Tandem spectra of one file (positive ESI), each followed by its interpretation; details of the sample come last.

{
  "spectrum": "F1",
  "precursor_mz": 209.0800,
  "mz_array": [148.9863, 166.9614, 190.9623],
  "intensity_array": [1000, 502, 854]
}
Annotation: Best ion formula, uncertain: C11H13O4+. This scan alone may not settle the call. Some main peaks are unassigned, so the spectrum may be mixed. Eluted at 802 s.

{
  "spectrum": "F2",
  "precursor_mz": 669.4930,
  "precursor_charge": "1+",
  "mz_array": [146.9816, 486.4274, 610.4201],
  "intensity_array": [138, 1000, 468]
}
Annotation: Tentatively the lipid SM 30:1;O2 (C35H71N2O6P, [M+Na]+). Eluted at 812 s.
Fragment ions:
- 610.4201 = C32H62NNaO6P+
- 486.4274 = C30H57NNaO2+
- 146.9816 = C2H5NaO4P+

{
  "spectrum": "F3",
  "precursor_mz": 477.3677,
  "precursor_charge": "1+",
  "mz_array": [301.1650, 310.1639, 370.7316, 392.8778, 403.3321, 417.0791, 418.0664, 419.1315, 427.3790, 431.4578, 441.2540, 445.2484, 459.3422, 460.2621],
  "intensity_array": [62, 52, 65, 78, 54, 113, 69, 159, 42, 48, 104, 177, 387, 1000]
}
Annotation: Best ion formula, uncertain: C28H49N2O4+. This scan alone may not settle the call. Some main peaks are unassigned, so the spectrum may be mixed. Eluted at 825 s.

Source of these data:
Organism or sample type: Homo sapiens
Acquired on: LTQ Velos ETD
Material: blood plasma
Clinical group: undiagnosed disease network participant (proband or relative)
Method: LC-MS/MS lipidomics, positive mode
Study: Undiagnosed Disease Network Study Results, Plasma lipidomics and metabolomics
